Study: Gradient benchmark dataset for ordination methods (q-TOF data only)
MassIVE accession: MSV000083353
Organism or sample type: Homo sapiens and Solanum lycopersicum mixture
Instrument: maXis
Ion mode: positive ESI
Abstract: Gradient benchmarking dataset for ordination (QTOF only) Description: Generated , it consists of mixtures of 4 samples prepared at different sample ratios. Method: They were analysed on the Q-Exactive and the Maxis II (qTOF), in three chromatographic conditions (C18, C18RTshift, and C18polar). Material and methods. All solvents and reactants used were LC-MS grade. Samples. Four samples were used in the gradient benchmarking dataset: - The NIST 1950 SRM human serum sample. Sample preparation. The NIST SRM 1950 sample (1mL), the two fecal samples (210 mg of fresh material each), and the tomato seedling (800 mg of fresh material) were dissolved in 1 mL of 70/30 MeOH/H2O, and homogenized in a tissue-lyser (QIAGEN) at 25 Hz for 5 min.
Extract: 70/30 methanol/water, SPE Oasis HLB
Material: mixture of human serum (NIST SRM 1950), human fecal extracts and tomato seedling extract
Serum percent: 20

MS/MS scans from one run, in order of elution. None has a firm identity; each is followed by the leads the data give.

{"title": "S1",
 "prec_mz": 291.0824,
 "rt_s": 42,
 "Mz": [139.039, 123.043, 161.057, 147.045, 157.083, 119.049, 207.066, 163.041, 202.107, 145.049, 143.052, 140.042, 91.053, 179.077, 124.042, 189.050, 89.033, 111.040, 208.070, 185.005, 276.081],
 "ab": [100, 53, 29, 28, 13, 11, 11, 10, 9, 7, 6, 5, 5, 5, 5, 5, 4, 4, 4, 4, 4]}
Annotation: Likely epicatechin, Oc1cc(O)c2c(c1)OC(c1ccc(O)c(O)c1)C(O)C2 (C15H14O6, [M+H]+). Likely class: Flavonoids. Confidence 0.80.
Chance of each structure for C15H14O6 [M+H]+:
epicatechin, Oc1cc(O)c2c(c1)OC(c1ccc(O)c(O)c1)C(O)C2 0.80
none of these 0.20
Peak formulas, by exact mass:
91.053: C7H7+ benzyl/tropylium
119.049: C8H7O+
123.043: C7H7O2+
139.039: C7H7O3+
145.049: C6H9O4+
147.045: C9H7O2+
207.066: C11H11O4+ (loss of C4H4O2)

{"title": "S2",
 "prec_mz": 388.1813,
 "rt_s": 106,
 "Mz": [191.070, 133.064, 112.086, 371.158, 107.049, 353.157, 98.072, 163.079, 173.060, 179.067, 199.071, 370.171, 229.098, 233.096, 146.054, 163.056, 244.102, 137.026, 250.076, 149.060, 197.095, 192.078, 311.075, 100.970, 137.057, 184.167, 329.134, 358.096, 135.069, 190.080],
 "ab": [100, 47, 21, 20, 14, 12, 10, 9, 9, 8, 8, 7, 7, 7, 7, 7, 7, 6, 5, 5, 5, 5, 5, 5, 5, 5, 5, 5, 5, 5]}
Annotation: Ion formula probably C20H26N3O5+. Confidence 0.77.
Peak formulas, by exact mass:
98.072: C4H8N3+
107.049: C7H7O+
112.086: C5H10N3+
133.064: C9H9O+
137.057: C3H9N2O4+
146.054: C4H8N3O3+
149.060: C9H9O2+
163.056: C13H7+
173.060: C11H9O2+
179.067: C5H11N2O5+
190.080: C6H12N3O4+
191.070: C11H11O3+
192.078: C9H10N3O2+
197.095: C14H13O+
199.071: C8H11N2O4+
233.096: C17H13O+
329.134: C19H21O5+ (loss of CH5N3)
371.158: C20H23N2O5+ (loss of NH3)

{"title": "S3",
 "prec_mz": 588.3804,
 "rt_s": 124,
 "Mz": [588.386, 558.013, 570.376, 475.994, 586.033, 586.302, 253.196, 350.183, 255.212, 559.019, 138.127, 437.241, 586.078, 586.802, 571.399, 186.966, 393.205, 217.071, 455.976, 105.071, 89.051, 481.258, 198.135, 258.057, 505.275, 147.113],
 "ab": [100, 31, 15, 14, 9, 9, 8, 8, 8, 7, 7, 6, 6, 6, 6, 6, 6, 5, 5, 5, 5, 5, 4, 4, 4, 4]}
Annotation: Ion formula probably C34H52NO7+. The selected precursor is its M+2 isotope peak.
